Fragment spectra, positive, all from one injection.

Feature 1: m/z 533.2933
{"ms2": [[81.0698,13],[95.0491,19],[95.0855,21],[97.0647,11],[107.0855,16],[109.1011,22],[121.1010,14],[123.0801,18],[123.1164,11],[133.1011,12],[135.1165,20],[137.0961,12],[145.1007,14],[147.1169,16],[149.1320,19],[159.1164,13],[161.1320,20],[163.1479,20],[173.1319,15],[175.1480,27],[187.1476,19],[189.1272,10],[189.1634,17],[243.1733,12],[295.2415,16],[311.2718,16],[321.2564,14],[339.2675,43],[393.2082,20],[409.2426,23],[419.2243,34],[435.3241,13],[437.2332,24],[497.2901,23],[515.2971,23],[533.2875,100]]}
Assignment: Low-mass fragments fit 173.1319 C13H17+, 163.1479 C12H19+, 161.1320 C12H17+, 159.1164 C12H15+, 149.1320 C11H17+, 147.1169 C11H15+, 145.1007 C11H13+, 137.0961 C9H13O+, 135.1165 C10H15+, 133.1011 C10H13+, 123.1164 C9H15+, 123.0801 C8H11O+, 121.1010 C9H13+, 109.1011 C8H13+, 107.0855 C8H11+, 97.0647 C6H9O+, 95.0855 C7H11+, 95.0491 C6H7O+, 81.0698 C6H9+. Observed at 12.7 min.

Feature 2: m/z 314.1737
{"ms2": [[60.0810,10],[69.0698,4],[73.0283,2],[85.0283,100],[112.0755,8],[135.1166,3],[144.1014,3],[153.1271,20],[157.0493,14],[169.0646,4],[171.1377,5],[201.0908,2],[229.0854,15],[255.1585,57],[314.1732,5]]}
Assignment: Low-mass fragments fit 171.1377 C10H19O2+, 153.1271 C10H17O+, 112.0755 C6H10NO+, 85.0283 C4H5O2+, 60.0810 C3H10N+. Observed at 12.8 min.

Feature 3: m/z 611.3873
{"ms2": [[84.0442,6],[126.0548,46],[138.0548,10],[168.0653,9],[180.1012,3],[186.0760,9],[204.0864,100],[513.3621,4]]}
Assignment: Likely formula C32H51NO9 ([M+NH4]+, ion C32H55N2O9+). Observed at 12.6 min.
Peaks:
84.0442 = C4H6NO+
126.0548 = C6H8NO2+
138.0548 = C7H8NO2+
168.0653 = C8H10NO3+
186.0760 = C8H12NO4+
204.0864 = C8H14NO5+

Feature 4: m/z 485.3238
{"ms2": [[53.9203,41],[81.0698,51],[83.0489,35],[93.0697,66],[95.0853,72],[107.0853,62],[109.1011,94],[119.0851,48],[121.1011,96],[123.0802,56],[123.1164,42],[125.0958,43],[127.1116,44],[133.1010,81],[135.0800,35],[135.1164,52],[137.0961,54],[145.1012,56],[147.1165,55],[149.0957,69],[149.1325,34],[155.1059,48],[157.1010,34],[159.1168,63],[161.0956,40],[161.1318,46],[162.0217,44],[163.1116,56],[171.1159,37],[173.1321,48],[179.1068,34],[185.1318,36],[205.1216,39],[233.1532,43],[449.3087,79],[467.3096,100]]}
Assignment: The ion is C30H45O5+. Observed at 12.7 min.
Peaks:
81.0698 = C6H9+
83.0489 = C5H7O+
93.0697 = C7H9+
95.0853 = C7H11+
107.0853 = C8H11+
109.1011 = C8H13+
119.0851 = C9H11+
121.1011 = C9H13+
123.0802 = C8H11O+
123.1164 = C9H15+
125.0958 = C8H13O+
127.1116 = C8H15O+
133.1010 = C10H13+
135.0800 = C9H11O+
135.1164 = C10H15+
137.0961 = C9H13O+
145.1012 = C11H13+
147.1165 = C11H15+
149.0957 = C10H13O+
149.1325 = C11H17+
155.1059 = C9H15O2+
157.1010 = C12H13+
159.1168 = C12H15+
161.0956 = C11H13O+
161.1318 = C12H17+
163.1116 = C11H15O+
171.1159 = C13H15+
173.1321 = C13H17+
179.1068 = C11H15O2+
185.1318 = C14H17+
205.1216 = C13H17O2+
233.1532 = C15H21O2+

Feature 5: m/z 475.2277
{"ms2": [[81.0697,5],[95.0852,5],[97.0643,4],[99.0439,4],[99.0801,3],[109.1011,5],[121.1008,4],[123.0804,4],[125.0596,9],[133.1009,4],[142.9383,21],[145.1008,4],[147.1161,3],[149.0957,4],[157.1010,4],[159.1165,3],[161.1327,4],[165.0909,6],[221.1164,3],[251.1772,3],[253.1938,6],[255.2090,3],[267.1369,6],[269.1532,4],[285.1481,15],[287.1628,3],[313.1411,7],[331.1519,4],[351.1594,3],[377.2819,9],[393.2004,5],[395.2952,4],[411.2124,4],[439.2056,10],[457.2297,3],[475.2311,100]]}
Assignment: Mass differences fit 2 H2O to 439.2056, CH2O2 + H2O to 411.2124. Low-mass fragments fit 161.1327 C12H17+, 159.1165 C12H15+, 157.1010 C12H13+, 149.0957 C10H13O+, 147.1161 C11H15+, 145.1008 C11H13+, 133.1009 C10H13+, 125.0596 C7H9O2+, 123.0804 C8H11O+, 121.1008 C9H13+, 109.1011 C8H13+, 99.0801 C6H11O+, 99.0439 C5H7O2+, 97.0643 C6H9O+, 95.0852 C7H11+, 81.0697 C6H9+. Observed at 12.8 min.

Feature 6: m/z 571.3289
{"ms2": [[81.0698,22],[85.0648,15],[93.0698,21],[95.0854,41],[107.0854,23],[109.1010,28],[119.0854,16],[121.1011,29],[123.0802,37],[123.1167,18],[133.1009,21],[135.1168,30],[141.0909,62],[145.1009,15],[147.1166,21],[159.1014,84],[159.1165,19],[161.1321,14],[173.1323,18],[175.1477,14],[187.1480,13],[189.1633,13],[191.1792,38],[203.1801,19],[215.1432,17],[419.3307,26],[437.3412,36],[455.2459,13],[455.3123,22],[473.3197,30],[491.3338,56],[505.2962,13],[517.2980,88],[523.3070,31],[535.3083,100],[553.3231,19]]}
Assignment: Mass differences fit 2 H2O to 535.3083, 3 H2O to 517.2980. Low-mass fragments fit 173.1323 C13H17+, 161.1321 C12H17+, 159.1165 C12H15+, 159.1014 C8H15O3+, 147.1166 C11H15+, 145.1009 C11H13+, 141.0909 C8H13O2+, 135.1168 C10H15+, 133.1009 C10H13+, 123.1167 C9H15+, 123.0802 C8H11O+, 121.1011 C9H13+, 119.0854 C9H11+, 109.1010 C8H13+, 107.0854 C8H11+, 95.0854 C7H11+, 93.0698 C7H9+, 85.0648 C5H9O+, 81.0698 C6H9+. Observed at 12.7 min.

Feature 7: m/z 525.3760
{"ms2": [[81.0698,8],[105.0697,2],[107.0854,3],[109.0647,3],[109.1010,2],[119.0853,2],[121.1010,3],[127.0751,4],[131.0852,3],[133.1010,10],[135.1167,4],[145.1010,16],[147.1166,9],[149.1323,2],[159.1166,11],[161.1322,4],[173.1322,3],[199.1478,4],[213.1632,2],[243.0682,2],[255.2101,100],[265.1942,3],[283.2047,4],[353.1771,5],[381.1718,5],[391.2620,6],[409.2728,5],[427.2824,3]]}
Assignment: Ranked ion formulas (unconfirmed): C30H53O7+, score 0.16. Low-mass fragments fit 159.1166 C12H15+, 147.1166 C11H15+, 145.1010 C11H13+, 133.1010 C10H13+, 81.0698 C6H9+. Observed at 12.7 min.

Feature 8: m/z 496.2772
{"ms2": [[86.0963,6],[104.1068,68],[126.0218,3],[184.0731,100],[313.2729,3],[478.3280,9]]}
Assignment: Low-mass fragments fit 104.1068 C5H14NO+, 86.0963 C5H12N+. Observed at 12.7 min.

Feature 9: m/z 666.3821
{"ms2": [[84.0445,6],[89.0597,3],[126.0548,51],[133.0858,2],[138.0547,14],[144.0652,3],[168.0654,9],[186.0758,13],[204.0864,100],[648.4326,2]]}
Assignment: Best ion formula, uncertain: C35H56NO11+. Observed at 12.7 min.
Peaks:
84.0445 = C4H6NO+
126.0548 = C6H8NO2+
138.0547 = C7H8NO2+
168.0654 = C8H10NO3+
186.0758 = C8H12NO4+
204.0864 = C8H14NO5+

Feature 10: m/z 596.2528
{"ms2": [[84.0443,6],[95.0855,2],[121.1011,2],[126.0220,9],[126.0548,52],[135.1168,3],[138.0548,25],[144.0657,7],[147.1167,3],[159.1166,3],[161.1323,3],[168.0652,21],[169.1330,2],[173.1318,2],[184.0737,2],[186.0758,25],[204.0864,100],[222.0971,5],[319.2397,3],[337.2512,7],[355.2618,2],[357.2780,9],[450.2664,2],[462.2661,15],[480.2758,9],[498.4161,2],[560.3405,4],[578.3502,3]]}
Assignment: Best ion formula, uncertain: C25H42NO15+. Observed at 12.8 min.
Peaks:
84.0443 = C4H6NO+
126.0548 = C6H8NO2+
138.0548 = C7H8NO2+
144.0657 = C6H10NO3+
168.0652 = C8H10NO3+
186.0758 = C8H12NO4+
204.0864 = C8H14NO5+
222.0971 = C8H16NO6+

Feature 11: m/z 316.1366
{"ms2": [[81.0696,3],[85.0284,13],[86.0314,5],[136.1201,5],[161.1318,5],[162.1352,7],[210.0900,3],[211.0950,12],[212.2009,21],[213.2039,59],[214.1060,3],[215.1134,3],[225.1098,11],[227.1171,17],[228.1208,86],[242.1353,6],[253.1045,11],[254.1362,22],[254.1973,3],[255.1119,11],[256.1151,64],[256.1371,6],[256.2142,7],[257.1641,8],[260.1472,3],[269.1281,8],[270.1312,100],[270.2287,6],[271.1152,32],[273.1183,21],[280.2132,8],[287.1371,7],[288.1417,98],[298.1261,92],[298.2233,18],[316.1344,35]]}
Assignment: The ion is C17H19N2O4+. The selected precursor is its M+1 isotope peak. Observed at 12.8 min.

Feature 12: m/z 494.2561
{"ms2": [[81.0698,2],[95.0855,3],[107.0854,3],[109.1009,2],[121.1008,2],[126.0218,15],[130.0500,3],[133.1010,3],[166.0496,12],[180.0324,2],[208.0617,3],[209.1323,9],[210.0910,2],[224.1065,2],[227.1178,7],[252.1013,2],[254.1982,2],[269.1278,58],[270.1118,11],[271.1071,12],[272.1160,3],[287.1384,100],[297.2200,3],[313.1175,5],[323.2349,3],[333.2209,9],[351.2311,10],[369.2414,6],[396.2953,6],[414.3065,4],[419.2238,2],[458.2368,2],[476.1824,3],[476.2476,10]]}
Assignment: The ion is C26H40NO6S+. A better scan would help confirm this. Observed at 12.8 min.
Peaks:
126.0218 = C2H8NO3S+
166.0496 = C8H8NO3+
209.1323 = C16H17+
270.1118 = C16H16NO3+
333.2209 = C24H29O+
351.2311 = C24H31O2+
369.2414 = C24H33O3+
476.2476 = C26H38NO5S+ (loss of H2O)

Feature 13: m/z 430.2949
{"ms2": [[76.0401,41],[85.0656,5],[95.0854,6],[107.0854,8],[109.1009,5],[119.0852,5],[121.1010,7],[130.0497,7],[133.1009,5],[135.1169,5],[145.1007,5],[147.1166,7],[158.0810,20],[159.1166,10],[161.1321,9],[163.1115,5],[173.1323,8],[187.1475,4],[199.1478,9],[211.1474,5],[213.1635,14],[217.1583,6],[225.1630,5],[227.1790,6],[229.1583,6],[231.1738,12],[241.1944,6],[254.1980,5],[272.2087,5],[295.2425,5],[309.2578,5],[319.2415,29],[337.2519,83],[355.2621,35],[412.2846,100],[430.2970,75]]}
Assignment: Likely glycohyocholic acid, CC(CCC(=O)NCC(=O)O)C1CCC2C3C(O)C(O)C4CC(O)CCC4(C)C3CCC12C or a close isomer (C26H43NO6, [M+H-2H2O]+). Observed at 12.7 min.
Peaks:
76.0401 = C2H6NO2+
85.0656 = C5H9O+
95.0854 = C7H11+
107.0854 = C8H11+
109.1009 = C8H13+
119.0852 = C9H11+
121.1010 = C9H13+
130.0497 = C5H8NO3+
133.1009 = C10H13+
135.1169 = C10H15+
145.1007 = C11H13+
147.1166 = C11H15+
158.0810 = C7H12NO3+
159.1166 = C12H15+
161.1321 = C12H17+
163.1115 = C11H15O+
173.1323 = C13H17+
187.1475 = C14H19+
199.1478 = C15H19+
211.1474 = C16H19+
213.1635 = C16H21+
217.1583 = C15H21O+
225.1630 = C17H21+
227.1790 = C17H23+
229.1583 = C16H21O+
231.1738 = C16H23O+
241.1944 = C18H25+
295.2425 = C22H31+
309.2578 = C23H33+
319.2415 = C24H31+
337.2519 = C24H33O+ (loss of C2H7NO3)
355.2621 = C24H35O2+ (loss of C2H5NO2)
412.2846 = C26H38NO3+ (loss of H2O)
430.2970 = C26H40NO4+ precursor
Chance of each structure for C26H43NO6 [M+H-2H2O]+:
0.42 glycohyocholic acid, CC(CCC(=O)NCC(=O)O)C1CCC2C3C(O)C(O)C4CC(O)CCC4(C)C3CCC12C
0.58 other

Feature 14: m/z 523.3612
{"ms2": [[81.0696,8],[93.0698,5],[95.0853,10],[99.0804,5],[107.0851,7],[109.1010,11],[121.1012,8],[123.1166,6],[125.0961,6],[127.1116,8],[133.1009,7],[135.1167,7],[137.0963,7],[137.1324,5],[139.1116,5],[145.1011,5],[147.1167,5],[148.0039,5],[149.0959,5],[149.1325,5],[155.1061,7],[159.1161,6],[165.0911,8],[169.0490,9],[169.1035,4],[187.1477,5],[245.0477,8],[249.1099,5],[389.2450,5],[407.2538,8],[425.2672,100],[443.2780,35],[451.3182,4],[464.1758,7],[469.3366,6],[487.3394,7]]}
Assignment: Best ion formula, uncertain: C30H51O7+. Observed at 12.7 min.
Peaks:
81.0696 = C6H9+
93.0698 = C7H9+
95.0853 = C7H11+
99.0804 = C6H11O+
107.0851 = C8H11+
109.1010 = C8H13+
121.1012 = C9H13+
123.1166 = C9H15+
125.0961 = C8H13O+
127.1116 = C8H15O+
133.1009 = C10H13+
135.1167 = C10H15+
137.0963 = C9H13O+
137.1324 = C10H17+
139.1116 = C9H15O+
145.1011 = C11H13+
147.1167 = C11H15+
149.0959 = C10H13O+
149.1325 = C11H17+
155.1061 = C9H15O2+
159.1161 = C12H15+
165.0911 = C10H13O2+
169.0490 = C8H9O4+
187.1477 = C14H19+
425.2672 = C27H37O4+ (loss of C3H14O3)
443.2780 = C27H39O5+ (loss of C3H12O2)
487.3394 = C30H47O5+ (loss of 2 H2O)

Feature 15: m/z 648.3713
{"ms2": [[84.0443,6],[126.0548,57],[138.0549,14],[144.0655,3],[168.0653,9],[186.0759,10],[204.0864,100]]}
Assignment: Ranked ion formulas (unconfirmed): C35H54NO10+, score 0.19. Low-mass fragments fit 168.0653 C8H10NO3+, 138.0549 C7H8NO2+, 126.0548 C6H8NO2+, 84.0443 C4H6NO+. Observed at 12.7 min.

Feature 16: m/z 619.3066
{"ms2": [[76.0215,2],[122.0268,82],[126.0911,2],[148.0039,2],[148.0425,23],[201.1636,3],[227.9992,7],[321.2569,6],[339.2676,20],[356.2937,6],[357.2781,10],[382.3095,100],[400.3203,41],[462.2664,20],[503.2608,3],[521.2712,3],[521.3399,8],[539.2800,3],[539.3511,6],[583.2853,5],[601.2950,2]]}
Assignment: Ranked ion formulas (unconfirmed): C29H51N2O8S2+, score 0.10. Observed at 12.7 min.

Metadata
Sample origin: Homo sapiens
Preparation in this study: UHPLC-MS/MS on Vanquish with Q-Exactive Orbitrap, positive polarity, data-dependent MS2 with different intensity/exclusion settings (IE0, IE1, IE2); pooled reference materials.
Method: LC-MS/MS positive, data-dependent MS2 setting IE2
Material: meconium
Data set: Metabolomic Profiling of Biological Reference Materials using a Multi-Platform High Resolution Mass Spectrometric Approach
